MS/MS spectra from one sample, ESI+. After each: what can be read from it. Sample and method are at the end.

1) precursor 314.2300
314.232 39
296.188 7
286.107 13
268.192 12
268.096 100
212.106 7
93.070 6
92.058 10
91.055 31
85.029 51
Ion formula probably C17H32NO4+. This scan alone may not settle the call. Elutes at 4.6 min.

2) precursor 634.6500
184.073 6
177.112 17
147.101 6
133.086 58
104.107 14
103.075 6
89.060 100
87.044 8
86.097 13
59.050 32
By mass alone: 104.107 C5H14NO+, 89.060 C4H9O2+, 87.044 C4H7O2+, 86.097 C5H12N+, 59.050 C3H7O+. Elutes at 4.6 min.

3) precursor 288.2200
270.193 28
114.063 30
113.060 46 C6H9O2+
93.070 9 C7H9+
85.029 100 C4H5O2+
84.961 11
81.070 10 C6H9+
67.055 9 C5H7+
60.081 12 C3H10N+
55.055 9 C4H7+
Ion formula probably C15H30NO4+. Estimated probability 0.80. Elutes at 4.4 min.

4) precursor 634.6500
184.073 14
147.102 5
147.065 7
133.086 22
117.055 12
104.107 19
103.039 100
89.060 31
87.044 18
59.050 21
By mass alone: 117.055 C5H9O3+, 104.107 C5H14NO+, 103.039 C4H7O3+, 89.060 C4H9O2+, 87.044 C4H7O2+, 59.050 C3H7O+. Elutes at 4.4 min.

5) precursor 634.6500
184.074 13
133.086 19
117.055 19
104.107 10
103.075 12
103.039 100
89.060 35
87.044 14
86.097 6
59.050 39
By mass alone: 117.055 C5H9O3+, 104.107 C5H14NO+, 103.039 C4H7O3+, 89.060 C4H9O2+, 87.044 C4H7O2+, 86.097 C5H12N+, 59.050 C3H7O+. Elutes at 4.4 min.

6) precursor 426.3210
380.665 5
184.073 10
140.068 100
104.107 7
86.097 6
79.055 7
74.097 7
Ion formula probably C24H44NO5+. This scan alone may not settle the call. Much of the strong signal is not assigned to this ion. Elutes at 4.6 min.

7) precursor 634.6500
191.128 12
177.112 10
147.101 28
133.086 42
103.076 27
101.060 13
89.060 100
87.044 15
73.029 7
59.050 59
By mass alone: 89.060 C4H9O2+, 87.044 C4H7O2+, 73.029 C3H5O2+, 59.050 C3H7O+. Elutes at 4.5 min.

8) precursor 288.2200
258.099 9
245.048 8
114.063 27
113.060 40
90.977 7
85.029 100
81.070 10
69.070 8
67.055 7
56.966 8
By mass alone: 85.029 C4H5O2+, 81.070 C6H9+, 69.070 C5H9+, 67.055 C5H7+. Elutes at 4.4 min.

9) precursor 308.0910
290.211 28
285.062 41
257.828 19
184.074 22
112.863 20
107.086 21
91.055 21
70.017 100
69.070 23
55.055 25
By mass alone: 107.086 C8H11+, 91.055 C7H7+, 69.070 C5H9+, 55.055 C4H7+. Elutes at 4.7 min.

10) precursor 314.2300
314.234 44 precursor
268.096 51
166.123 29 C10H16NO+
107.049 13 C7H7O+
103.054 21 C8H7+
92.058 7
91.054 28 C7H7+
85.029 100 C4H5O2+
79.055 17 C6H7+
70.066 30 C4H8N+
Ion formula probably C17H32NO4+. This scan alone may not settle the call. Estimated probability 0.68. Elutes at 4.7 min.

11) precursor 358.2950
340.211 100
173.096 30 C12H13O+
132.102 54
104.107 12
95.086 12 C7H11+
86.097 71
81.070 20 C6H9+
81.034 11 C5H5O+
79.055 20 C6H7+
67.055 23 C5H7+
Ion formula probably C20H40NO4+. This scan alone may not settle the call. Estimated probability 0.85. Elutes at 4.7 min.

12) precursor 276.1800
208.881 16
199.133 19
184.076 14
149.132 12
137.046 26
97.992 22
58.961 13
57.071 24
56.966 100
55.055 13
By mass alone: 57.071 C4H9+, 55.055 C4H7+. Elutes at 4.6 min.

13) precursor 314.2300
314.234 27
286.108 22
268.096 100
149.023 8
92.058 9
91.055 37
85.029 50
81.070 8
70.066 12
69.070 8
Ion formula probably C17H32NO4+. This scan alone may not settle the call. Elutes at 4.6 min.

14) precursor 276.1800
176.144 100 C12H18N+
114.951 17
91.055 18 C7H7+
76.992 16
71.086 26 C5H11+
70.032 80
56.965 22
Ion formula probably C13H26NO5+. This scan alone may not settle the call. Estimated probability 0.85. Elutes at 4.7 min.

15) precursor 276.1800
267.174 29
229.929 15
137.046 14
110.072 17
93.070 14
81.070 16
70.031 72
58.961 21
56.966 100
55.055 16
By mass alone: 81.070 C6H9+, 55.055 C4H7+. Elutes at 4.5 min.

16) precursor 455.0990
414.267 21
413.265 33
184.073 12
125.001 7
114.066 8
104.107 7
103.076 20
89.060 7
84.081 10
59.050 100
By mass alone: 104.107 C5H14NO+, 89.060 C4H9O2+, 84.081 C5H10N+, 59.050 C3H7O+. Elutes at 4.5 min.

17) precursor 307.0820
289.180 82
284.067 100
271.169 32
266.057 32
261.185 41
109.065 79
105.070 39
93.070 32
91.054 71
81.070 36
Ion formula probably C16H11N4O3+. This spectrum alone may not be enough to confirm it. Elutes at 4.7 min.

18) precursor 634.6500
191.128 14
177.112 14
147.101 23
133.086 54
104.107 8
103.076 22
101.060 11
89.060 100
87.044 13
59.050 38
By mass alone: 104.107 C5H14NO+, 89.060 C4H9O2+, 87.044 C4H7O2+, 59.050 C3H7O+. Elutes at 4.5 min.

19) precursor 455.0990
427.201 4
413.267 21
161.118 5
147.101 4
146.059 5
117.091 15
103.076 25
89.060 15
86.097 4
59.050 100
By mass alone: 89.060 C4H9O2+, 59.050 C3H7O+. Elutes at 4.6 min.

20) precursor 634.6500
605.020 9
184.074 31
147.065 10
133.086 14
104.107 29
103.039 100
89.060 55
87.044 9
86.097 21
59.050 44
By mass alone: 104.107 C5H14NO+, 103.039 C4H7O3+, 89.060 C4H9O2+, 87.044 C4H7O2+, 86.097 C5H12N+, 59.050 C3H7O+. Elutes at 4.4 min.

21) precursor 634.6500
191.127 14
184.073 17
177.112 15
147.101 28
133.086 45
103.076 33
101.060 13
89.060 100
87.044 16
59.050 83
By mass alone: 89.060 C4H9O2+, 87.044 C4H7O2+, 59.050 C3H7O+. Elutes at 4.5 min.

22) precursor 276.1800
176.143 100 C12H18N+
119.073 22
118.065 15 C8H8N+
71.086 5 C5H11+
70.033 7
70.029 6 C3H4NO+
59.050 6 C3H7O+
56.966 8
Ion formula probably C13H26NO5+. This scan alone may not settle the call. Estimated probability 0.81. Elutes at 4.6 min.

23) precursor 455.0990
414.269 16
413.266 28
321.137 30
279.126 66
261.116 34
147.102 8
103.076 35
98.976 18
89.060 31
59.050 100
By mass alone: 89.060 C4H9O2+, 59.050 C3H7O+. Elutes at 4.6 min.

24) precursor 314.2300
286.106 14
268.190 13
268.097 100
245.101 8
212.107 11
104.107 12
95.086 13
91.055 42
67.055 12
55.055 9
Ion formula probably C17H32NO4+. This scan alone may not settle the call. Elutes at 4.5 min.

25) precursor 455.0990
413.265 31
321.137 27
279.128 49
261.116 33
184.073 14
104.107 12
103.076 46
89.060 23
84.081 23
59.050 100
By mass alone: 104.107 C5H14NO+, 89.060 C4H9O2+, 84.081 C5H10N+, 59.050 C3H7O+. Elutes at 4.6 min.

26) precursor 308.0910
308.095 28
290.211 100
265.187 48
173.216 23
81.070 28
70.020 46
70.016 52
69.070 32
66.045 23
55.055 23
By mass alone: 81.070 C6H9+, 69.070 C5H9+, 55.055 C4H7+. Elutes at 4.7 min.

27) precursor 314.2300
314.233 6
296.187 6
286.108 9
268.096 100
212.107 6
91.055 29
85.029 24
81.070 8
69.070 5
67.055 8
Ion formula C17H32NO4+; adduct and structure open. This scan alone may not settle the call. Much of the strong signal is not assigned to this ion. Elutes at 4.6 min.

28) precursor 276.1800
199.133 5 C11H19O3+
176.143 100 C12H18N+
119.073 18
118.066 21 C8H8N+
70.032 13
59.050 4 C3H7O+
Ion formula probably C13H26NO5+. This scan alone may not settle the call. Estimated probability 0.83. Elutes at 4.6 min.

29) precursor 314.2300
314.232 52 precursor
296.184 10
268.191 14 C15H26NO3+
268.096 9
255.159 7 C14H23O4+
222.185 6 C14H24NO+
153.128 6 C10H17O+
85.029 100 C4H5O2+
69.070 10 C5H9+
60.082 9 C3H10N+
Ion formula probably C17H32NO4+. Estimated probability 0.76. Elutes at 4.5 min.

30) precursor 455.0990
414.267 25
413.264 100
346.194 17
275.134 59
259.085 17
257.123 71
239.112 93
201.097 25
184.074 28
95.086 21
By mass alone: 95.086 C7H11+. Elutes at 4.7 min.

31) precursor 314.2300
314.233 59 precursor
296.185 8
268.191 11 C15H26NO3+
268.097 25
255.159 9 C14H23O4+
153.128 10 C10H17O+
91.055 9 C7H7+
85.029 100 C4H5O2+
69.071 9 C5H9+
60.082 12 C3H10N+
Ion formula probably C17H32NO4+. Estimated probability 0.76. Elutes at 4.5 min.

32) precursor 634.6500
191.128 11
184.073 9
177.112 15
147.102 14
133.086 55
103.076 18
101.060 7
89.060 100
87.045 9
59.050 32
By mass alone: 89.060 C4H9O2+, 87.045 C4H7O2+, 59.050 C3H7O+. Elutes at 4.6 min.

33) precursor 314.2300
314.231 54 precursor
268.096 74
166.122 81 C10H16NO+
131.049 28 C9H7O+
107.049 39 C7H7O+
103.055 85 C8H7+
91.055 25 C7H7+
85.029 100 C4H5O2+
79.055 28 C6H7+
70.066 26 C4H8N+
Ion formula probably C17H32NO4+. This scan alone may not settle the call. Estimated probability 0.65. Elutes at 4.7 min.

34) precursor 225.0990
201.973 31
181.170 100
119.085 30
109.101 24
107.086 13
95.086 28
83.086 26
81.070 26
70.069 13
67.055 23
By mass alone: 109.101 C8H13+, 107.086 C8H11+, 95.086 C7H11+, 83.086 C6H11+, 81.070 C6H9+, 67.055 C5H7+. Elutes at 4.4 min.

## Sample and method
Acquired on: Q Exactive
Method: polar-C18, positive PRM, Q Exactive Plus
Run type: blank
Study: Massive UTEP BB Pos PRM 04192019
Accession: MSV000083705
